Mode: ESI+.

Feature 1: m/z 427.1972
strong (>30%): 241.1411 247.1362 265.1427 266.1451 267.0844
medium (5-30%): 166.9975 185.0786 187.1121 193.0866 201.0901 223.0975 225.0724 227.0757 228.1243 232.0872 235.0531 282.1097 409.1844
Precursor loses H2O to 409.1844, C6H10O5 to 265.1427. RT = 2.3 min

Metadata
Species: Homo sapiens
Mass spectrometer: maXis (Bruker Daltonics maXis series)
Preparation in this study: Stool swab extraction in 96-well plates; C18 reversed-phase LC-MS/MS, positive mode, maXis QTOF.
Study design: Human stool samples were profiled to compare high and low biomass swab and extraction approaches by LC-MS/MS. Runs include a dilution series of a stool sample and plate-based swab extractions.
Material: human stool
Dataset: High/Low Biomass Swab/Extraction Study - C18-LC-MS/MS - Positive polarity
Tags: HighBiomass, LowBiomass
Accession: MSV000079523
